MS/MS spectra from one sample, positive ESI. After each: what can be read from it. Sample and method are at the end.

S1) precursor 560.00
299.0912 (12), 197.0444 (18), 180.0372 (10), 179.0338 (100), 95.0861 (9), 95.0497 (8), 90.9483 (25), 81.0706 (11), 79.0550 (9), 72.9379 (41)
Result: Likely inorganic or metal-containing ion. This scan alone may not settle the call. Eluted at 1789 s.

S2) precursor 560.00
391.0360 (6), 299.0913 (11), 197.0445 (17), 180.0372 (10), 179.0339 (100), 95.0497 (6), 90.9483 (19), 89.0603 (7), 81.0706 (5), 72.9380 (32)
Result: Likely inorganic or metal-containing ion. This scan alone may not settle the call. Eluted at 1793 s.

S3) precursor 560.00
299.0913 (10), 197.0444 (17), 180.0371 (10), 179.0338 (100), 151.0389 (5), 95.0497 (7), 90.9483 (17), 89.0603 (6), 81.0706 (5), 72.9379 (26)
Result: Likely inorganic or metal-containing ion. This scan alone may not settle the call. Eluted at 1791 s.

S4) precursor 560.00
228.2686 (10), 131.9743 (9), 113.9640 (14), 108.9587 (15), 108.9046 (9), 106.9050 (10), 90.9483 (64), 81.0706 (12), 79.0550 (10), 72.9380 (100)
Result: Likely inorganic or metal-containing ion. This scan alone may not settle the call. Eluted at 1799 s.

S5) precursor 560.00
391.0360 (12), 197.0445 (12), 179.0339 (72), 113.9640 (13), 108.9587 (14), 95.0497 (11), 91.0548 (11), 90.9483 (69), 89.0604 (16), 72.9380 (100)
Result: Likely inorganic or metal-containing ion. This scan alone may not settle the call. Eluted at 1795 s.

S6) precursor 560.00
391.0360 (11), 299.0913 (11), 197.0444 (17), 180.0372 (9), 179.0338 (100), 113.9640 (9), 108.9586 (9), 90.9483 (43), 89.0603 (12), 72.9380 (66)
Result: Likely inorganic or metal-containing ion. This scan alone may not settle the call. Eluted at 1794 s.

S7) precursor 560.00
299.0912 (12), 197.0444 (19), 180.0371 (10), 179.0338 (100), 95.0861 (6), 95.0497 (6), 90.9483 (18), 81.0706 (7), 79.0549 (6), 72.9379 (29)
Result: Likely inorganic or metal-containing ion. This scan alone may not settle the call. Eluted at 1790 s.

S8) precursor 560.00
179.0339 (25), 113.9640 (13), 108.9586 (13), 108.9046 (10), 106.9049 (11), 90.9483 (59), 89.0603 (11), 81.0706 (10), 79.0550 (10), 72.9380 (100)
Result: Likely inorganic or metal-containing ion. This scan alone may not settle the call. Eluted at 1796 s.

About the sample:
MS platform: Q Exactive
Material: sewage sludge
Project: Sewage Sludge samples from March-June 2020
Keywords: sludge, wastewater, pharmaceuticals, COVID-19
